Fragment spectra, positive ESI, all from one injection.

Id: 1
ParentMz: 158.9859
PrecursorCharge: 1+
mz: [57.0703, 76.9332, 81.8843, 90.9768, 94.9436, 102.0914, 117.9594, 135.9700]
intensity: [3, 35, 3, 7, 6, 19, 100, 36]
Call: Likely inorganic or metal-containing ion. Estimated probability 0.80. Eluted at 543 s.

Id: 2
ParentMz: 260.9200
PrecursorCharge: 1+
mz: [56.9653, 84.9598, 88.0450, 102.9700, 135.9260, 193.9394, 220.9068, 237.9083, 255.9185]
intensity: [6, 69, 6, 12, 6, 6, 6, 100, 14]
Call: Likely inorganic or metal-containing ion. Estimated probability 0.80. Eluted at 719 s.

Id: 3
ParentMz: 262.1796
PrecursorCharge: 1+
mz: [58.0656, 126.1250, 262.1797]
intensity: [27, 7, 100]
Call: Best ion formula, uncertain: C16H24NO2+. A better scan would help confirm this. Estimated probability 0.77. Eluted at 541 s.
Ranked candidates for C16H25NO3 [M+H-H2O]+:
  Axomadol, COc1cccc(C2(O)CC(O)CCC2CN(C)C)c1: 0.23
  something else: 0.77
Peaks:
  262.1797: C16H24NO2+ (precursor)
  58.0656: C3H8N+

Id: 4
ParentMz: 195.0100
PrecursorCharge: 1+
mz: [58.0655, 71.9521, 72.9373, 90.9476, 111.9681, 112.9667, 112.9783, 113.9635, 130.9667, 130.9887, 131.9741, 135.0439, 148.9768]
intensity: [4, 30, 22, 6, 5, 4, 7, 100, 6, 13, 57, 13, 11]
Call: Likely inorganic or metal-containing ion. Estimated probability 0.80. Eluted at 720 s.

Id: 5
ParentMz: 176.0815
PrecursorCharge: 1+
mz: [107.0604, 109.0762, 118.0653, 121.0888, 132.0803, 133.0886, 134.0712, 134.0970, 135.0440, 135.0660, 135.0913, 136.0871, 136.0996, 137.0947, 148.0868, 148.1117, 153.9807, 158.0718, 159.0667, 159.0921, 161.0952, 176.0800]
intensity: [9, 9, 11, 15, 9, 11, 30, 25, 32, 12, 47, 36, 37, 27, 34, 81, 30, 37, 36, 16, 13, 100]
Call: Best ion formula, uncertain: C9H10N3O+. A better scan would help confirm this. Eluted at 707 s.

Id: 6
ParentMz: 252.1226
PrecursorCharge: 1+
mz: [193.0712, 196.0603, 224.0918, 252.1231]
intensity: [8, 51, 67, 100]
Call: [M+H]+ of C13H17NO4; best candidate, uncertain: CCOC(=O)c1cc(C(=O)OCC)c(C)nc1C. Likely class: Pyridines and derivatives. Estimated probability 0.56. Eluted at 704 s.
Ranked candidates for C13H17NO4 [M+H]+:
  CCOC(=O)c1cc(C(=O)OCC)c(C)nc1C: 0.56
  something else: 0.44
Peaks:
  252.1231: C13H18NO4+ (precursor)
  224.0918: C11H14NO4+ loss of C2H4
  196.0603: C9H10NO4+ loss of C4H8

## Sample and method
Species: Homo sapiens
Mass spectrometer: Q Exactive
Clinical group: sleep deprivation
Extract: methanol-water (4:1)
Material: blood plasma
Time: Visit1
Method: C18 positive mode Q Exactive
Sampling clock time: 5:20
Data set: ONR Primary - Human-Plasma
Tags: GNPS, metabolomics, sleep, humans
Accession: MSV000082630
